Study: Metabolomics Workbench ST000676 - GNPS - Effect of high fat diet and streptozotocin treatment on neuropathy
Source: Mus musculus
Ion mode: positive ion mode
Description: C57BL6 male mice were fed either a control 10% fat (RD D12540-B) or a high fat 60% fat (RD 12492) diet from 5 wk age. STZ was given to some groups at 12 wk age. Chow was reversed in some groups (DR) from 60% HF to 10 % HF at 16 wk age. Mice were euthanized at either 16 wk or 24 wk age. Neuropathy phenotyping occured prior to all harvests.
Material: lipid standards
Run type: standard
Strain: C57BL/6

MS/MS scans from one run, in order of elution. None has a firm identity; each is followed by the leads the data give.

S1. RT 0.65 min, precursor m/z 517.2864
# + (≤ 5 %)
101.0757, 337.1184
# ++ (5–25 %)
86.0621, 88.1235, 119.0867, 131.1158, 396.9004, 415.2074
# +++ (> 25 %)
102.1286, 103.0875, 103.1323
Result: Fragments with one fitting formula: 119.0867 C9H11+, 103.0875 C4H11N2O+, 102.1286 C6H16N+.

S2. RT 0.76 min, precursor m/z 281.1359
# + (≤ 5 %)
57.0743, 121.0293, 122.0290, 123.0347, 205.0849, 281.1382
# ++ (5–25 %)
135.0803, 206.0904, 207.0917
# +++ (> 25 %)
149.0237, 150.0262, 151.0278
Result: Ion formula probably C15H21O5+. Some main peaks are unassigned, so the spectrum may be mixed.

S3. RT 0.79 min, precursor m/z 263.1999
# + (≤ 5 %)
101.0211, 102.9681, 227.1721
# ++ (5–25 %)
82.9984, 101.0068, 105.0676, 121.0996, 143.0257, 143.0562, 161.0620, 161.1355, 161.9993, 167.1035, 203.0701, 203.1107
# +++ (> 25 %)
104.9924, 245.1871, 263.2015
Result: Ion formula probably C17H27O2+. This scan alone may not settle the call.

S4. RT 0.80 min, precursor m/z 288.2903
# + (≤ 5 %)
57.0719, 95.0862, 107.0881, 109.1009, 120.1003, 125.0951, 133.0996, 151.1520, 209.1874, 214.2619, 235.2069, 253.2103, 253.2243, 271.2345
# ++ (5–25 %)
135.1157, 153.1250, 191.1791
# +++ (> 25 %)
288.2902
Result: Ion formula probably C17H38NO2+. This spectrum alone may not be enough to confirm it.

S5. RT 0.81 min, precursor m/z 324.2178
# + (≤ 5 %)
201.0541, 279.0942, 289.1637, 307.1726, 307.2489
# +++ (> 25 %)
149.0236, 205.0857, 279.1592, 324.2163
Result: Ion formula C18H30NO4+; adduct and structure open. This scan alone may not settle the call. (p = 0.95).
Chance of each structure for C18H26O4 [M+NH4]+: Dipentyl phthalate, CCCCCOC(=O)c1ccccc1C(=O)OCCCCC (30%); none of these (70%)

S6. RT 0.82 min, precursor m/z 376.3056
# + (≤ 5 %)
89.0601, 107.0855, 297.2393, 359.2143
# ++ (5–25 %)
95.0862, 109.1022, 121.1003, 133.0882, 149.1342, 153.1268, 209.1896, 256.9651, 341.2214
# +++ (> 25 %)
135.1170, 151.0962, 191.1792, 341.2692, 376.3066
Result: Ion formula probably C20H42NO5+. (p = 0.75)

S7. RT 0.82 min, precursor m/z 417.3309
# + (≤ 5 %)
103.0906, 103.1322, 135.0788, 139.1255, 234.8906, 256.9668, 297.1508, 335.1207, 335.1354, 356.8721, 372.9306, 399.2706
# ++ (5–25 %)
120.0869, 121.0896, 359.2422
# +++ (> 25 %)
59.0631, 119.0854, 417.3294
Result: Ion formula probably C22H45N2O5+. This ion alone may not settle the call.

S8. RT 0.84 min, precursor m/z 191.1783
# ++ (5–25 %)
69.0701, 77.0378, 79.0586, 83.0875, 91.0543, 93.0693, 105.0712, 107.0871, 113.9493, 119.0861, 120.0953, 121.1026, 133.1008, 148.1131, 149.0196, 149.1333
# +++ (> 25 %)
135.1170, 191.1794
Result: Ion formula C14H23+; adduct and structure open. This scan alone may not settle the call. (p = 0.97)

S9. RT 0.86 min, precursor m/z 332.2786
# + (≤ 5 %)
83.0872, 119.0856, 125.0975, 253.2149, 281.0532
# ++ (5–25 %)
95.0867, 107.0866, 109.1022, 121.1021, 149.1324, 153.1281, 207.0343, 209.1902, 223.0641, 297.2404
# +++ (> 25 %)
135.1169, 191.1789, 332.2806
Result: Likely formula C18H34O4 ([M+NH4]+, ion C18H38NO4+).

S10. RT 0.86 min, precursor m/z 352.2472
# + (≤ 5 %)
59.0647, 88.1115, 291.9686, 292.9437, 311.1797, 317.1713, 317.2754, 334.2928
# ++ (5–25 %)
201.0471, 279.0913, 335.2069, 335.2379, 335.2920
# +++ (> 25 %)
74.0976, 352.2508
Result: Ion formula probably C20H34NO4+. This spectrum alone may not be enough to confirm it.

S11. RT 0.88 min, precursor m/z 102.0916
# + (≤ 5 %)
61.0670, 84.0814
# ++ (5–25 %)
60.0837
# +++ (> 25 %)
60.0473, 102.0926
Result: Ion formula probably C5H12NO+. Some main peaks are unassigned, so the spectrum may be mixed.

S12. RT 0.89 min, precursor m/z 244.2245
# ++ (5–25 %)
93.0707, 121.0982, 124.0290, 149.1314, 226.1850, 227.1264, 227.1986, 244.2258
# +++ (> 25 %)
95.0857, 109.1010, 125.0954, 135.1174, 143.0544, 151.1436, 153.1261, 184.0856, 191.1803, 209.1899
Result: Fragments: 209.1899 C14H25O+, 191.1803 C14H23+, 149.1314 C11H17+, 125.0954 C8H13O+, 109.1010 C8H13+, 95.0857 C7H11+. Ion formula C14H30NO2+; adduct and structure open.

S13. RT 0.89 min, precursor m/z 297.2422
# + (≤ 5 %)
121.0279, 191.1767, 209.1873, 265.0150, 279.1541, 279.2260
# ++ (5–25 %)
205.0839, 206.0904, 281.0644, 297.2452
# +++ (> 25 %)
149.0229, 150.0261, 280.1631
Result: Ion formula probably C18H33O3+. This ion alone may not settle the call. Some main peaks are unassigned, so the spectrum may be mixed.

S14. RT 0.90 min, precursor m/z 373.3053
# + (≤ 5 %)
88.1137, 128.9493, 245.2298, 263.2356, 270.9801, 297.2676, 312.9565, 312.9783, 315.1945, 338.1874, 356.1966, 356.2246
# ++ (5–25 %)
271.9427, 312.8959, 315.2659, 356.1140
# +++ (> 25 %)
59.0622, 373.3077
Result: Ion formula probably C20H41N2O4+. This ion alone may not settle the call.

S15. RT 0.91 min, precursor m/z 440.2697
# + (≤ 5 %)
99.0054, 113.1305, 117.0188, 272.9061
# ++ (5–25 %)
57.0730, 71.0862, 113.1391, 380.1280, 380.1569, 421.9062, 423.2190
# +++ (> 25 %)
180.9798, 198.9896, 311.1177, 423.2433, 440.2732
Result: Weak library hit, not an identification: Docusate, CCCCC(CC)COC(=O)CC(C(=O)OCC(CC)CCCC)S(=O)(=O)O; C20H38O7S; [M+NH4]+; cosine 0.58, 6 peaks. Formula candidates: C20H42NO7S+ (58% of fragment height). Precursor loses NH3 to 423.2433. Fragments with one fitting formula: 71.0862 C5H11+.

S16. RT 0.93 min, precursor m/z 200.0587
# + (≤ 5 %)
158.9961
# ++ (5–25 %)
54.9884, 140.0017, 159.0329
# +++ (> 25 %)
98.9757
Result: Probably not a sample metabolite as such: calcium adduct ion, CaC7H14NO3+. (p = 0.58)

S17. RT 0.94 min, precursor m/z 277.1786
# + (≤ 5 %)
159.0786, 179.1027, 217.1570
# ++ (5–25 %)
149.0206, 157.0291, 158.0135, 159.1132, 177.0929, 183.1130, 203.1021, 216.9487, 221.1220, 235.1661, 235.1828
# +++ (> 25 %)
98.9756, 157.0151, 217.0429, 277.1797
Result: Ion formula probably C17H25O3+. This scan alone may not settle the call. Some main peaks are unassigned, so the spectrum may be mixed.

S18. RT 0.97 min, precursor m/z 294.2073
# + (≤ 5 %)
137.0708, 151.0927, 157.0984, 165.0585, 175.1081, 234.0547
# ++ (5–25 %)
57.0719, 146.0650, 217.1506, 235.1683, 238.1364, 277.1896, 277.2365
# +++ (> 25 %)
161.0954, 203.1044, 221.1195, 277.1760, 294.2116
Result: Ion formula probably C17H28NO3+. This scan alone may not settle the call. Some main peaks are unassigned, so the spectrum may be mixed.

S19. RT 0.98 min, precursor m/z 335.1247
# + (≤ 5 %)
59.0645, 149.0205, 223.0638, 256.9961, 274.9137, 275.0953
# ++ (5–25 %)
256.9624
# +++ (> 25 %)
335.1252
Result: Ion formula C19H20NaO4+; adduct and structure open. This ion alone may not settle the call.

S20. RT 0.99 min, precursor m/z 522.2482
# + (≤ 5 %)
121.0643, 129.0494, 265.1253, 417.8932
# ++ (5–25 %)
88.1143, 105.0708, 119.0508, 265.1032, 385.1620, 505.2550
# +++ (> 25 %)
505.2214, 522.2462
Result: Formula candidates: C28H35F3NO5+ (74% of fragment height). Precursor loses NH3 to 505.2214. Fragments with one fitting formula: 105.0708 C8H9+.

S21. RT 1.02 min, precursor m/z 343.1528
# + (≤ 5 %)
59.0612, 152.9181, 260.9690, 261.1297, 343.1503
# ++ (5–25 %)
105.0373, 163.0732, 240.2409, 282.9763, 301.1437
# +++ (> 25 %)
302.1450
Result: Ion formula C20H23O5+; adduct and structure open. This scan alone may not settle the call. Some main peaks are unassigned, so the spectrum may be mixed.

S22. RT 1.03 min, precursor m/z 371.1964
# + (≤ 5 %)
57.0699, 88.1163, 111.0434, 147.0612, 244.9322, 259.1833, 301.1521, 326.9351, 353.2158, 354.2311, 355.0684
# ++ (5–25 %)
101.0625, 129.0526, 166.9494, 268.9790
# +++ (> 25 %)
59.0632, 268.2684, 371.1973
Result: Ion formula probably C21H27N2O4+. This ion alone may not settle the call.

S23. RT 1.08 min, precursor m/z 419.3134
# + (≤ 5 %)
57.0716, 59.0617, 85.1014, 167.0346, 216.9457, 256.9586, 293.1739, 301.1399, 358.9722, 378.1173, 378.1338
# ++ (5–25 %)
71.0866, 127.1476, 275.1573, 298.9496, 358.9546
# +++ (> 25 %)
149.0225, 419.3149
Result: Ion formula C26H43O4+; adduct and structure open. This scan alone may not settle the call. (p = 0.93).
Chance of each structure for C26H42O4 [M+H]+: 2-(15-methylheptadecoxycarbonyl)benzoic acid, CCC(C)CCCCCCCCCCCCCCOC(=O)c1ccccc1C(=O)O (8%); Diisononyl phthalate, CC(C)CCCCCCOC(=O)c1ccccc1C(=O)OCCCCCCC(C)C (7%); 2-(16-methylheptadecoxycarbonyl)benzoic acid, CC(C)CCCCCCCCCCCCCCCOC(=O)c1ccccc1C(=O)O (6%); bis(4,6-dimethylheptyl) benzene-1,2-dicarboxylate, CC(C)CC(C)CCCOC(=O)c1ccccc1C(=O)OCCCC(C)CC(C)C (5%); bis(4,5-dimethylheptyl) benzene-1,2-dicarboxylate, CCC(C)C(C)CCCOC(=O)c1ccccc1C(=O)OCCCC(C)C(C)CC (4%); none of these (70%)

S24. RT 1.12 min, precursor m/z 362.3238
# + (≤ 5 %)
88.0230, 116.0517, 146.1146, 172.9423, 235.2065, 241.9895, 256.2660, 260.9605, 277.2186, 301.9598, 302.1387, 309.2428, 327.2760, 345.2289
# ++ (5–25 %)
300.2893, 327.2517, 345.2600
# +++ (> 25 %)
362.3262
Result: Tentatively CCCCCCCCCCCCN(CCOCCO)CCOCCO or a related isomer (C20H43NO4, [M+H]+).

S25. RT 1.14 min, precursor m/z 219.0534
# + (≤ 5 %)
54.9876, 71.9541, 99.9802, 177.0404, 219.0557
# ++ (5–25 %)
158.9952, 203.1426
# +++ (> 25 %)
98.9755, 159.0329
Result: Likely metal adduct ion. (p = 0.60)
